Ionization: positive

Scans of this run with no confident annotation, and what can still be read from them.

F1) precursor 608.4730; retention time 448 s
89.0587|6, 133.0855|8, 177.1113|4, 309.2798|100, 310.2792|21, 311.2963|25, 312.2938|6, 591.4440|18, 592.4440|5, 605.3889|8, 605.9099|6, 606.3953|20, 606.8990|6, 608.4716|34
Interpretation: Tentative composition C32H66NO9+. This ion alone may not settle the call.

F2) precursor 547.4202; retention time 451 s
89.0596|5, 177.1108|2, 309.2779|100 C20H37O2+, 310.2823|21, 311.2913|5, 544.3378|3, 544.4183|5, 545.4006|3, 547.4246|3 C30H59O8+ (precursor)
Interpretation: Tentatively CCCCCCCCC=CCCCCCCCC(=O)OCCOCCOCCOCCOCCOCCO or a related isomer (C30H58O8, [M+H]+). Class: Fatty Acyls. (p = 0.53).
Chance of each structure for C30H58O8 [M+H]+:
CCCCCCCCC=CCCCCCCCC(=O)OCCOCCOCCOCCOCCOCCO (0.53)
other (0.47)

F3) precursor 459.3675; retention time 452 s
133.0852|4, 195.1214|3, 309.2791|100 C20H37O2+, 310.2833|15, 311.2882|3, 459.3703|3 C26H51O6+ (precursor)
Interpretation: Ion C26H51O6+, likely [M+H]+ of C26H50O6; structure open. (p = 0.83)

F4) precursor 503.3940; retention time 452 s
89.0571|2, 133.0851|3, 227.1304|8, 245.1399|7, 309.2792|100 C20H37O2+, 310.2822|23, 311.2906|4, 313.2723|9 C19H37O3+, 483.3688|6, 500.3634|3, 503.3987|4 C28H55O7+ (precursor)
Interpretation: Ion C28H55O7+, likely [M+H]+ of C28H54O7; structure open. This ion alone may not settle the call. (p = 0.85)

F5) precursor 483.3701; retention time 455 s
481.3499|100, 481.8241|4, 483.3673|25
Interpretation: Tentative composition C28H51O6+. This scan alone may not settle the call.

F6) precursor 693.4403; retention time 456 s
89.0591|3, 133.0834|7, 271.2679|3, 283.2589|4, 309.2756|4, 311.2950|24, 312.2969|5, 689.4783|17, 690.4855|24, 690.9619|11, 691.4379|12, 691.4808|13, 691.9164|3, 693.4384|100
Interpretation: Small ions: 89.0591 C4H9O2+. No confident formula. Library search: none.

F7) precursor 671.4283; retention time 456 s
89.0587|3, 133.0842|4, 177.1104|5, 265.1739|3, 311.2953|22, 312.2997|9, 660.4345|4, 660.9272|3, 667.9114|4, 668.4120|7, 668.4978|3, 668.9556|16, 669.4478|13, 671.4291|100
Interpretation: Small ions: 89.0587 C4H9O2+. No confident formula. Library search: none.

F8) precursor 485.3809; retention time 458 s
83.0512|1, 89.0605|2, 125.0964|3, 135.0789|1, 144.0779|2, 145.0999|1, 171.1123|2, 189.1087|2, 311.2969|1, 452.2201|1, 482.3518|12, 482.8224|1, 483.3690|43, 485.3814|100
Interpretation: Tentative composition C26H54NaO6+. This scan alone may not settle the call.
